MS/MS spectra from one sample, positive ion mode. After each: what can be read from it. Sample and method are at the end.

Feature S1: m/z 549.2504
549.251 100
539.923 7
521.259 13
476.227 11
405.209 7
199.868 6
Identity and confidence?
Best ion formula, uncertain: C33H33N4O4+. Another ion of the same compound would help confirm this. Elutes at 595 s.

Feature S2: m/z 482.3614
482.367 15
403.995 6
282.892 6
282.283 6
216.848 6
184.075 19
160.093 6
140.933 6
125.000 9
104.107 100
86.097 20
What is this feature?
Likely the lipid LPC O-16:0 (C24H52NO6P, [M+H]+). Elutes at 444 s.
Fragment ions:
  482.367 = precursor
  184.075 = C5H15NO4P+
  125.000 = C2H6O4P+
  104.107 = C5H14NO+
  86.097 = C5H12N+

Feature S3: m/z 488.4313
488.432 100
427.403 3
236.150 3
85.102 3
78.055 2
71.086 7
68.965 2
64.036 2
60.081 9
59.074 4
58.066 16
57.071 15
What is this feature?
Best ion formula, uncertain: C28H58NO5+. Elutes at 587 s.
Fragment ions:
  488.432 = precursor
  236.150 = C10H22NO5+
  85.102 = C6H13+
  78.055 = C2H8NO2+
  71.086 = C5H11+
  60.081 = C3H10N+
  58.066 = C3H8N+
  57.071 = C4H9+

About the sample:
MS platform: Q Exactive
Sample metadata: run type: blank
Data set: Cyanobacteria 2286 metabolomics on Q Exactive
